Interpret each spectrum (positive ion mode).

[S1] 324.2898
# ++++ (> 70 %)
324.2895 [C20H38NO2+ (precursor)]
# ++ (10–30 %)
306.2809 307.2664
# + (≤ 10 %)
81.0673 85.1012 [C6H13+] 95.0845 [C7H11+] 97.0997 [C7H13+] 109.0997 [C8H13+] 119.0852 [C9H11+] 121.1007 [C9H13+] 123.1175 135.1172 [C10H15+ (C10H23NO2 lost)] 149.1306 [C11H17+ (C9H21NO2 lost)] 163.1473 [C12H19+ (C8H19NO2 lost)] 167.1409 [C11H19O+ (C9H19NO lost)] 245.2246 [C18H29+ (C2H9NO2 lost)] 247.2389 [C18H31+ (C2H7NO2 lost)] 263.2379 264.2414 265.2508 [C18H33O+ (C2H5NO lost)] 283.2673 308.2760
ID: Ion formula C20H38NO2+; adduct and structure open. Estimated probability 1.00. RT = 332 s

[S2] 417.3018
# ++++ (> 70 %)
137.0589 [C8H9O2+]
# ++ (10–30 %)
165.0899 [C10H13O2+] 191.1072 207.1018 [C12H15O3+] 399.2920
# + (≤ 10 %)
81.0672 95.0842 [C7H11+] 97.0993 [C7H13+] 138.0626 149.0919 163.0744 [C10H11O2+] 163.1491 166.0969 177.0875 179.1005 189.0913 [C12H13O2+] 203.1095 205.1277 217.1211 [C14H17O2+] 297.2847 381.2786 [C26H37O2+ (2 H2O lost)] 399.3285
ID: Tentative composition C26H41O4+. Estimated probability 0.76. RT = 332 s

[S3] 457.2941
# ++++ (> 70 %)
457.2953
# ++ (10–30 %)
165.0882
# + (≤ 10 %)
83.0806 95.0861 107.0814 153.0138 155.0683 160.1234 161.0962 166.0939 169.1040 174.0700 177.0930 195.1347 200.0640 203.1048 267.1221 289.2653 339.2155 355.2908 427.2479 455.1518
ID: Tentative composition C28H41O5+. RT = 332 s

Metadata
Organism: Homo sapiens
Acquired on: maXis
Material: feces
Method: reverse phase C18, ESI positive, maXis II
Clinical group: healthy
Extract: methanol-water (1:1)
Data set: twin study
Accession: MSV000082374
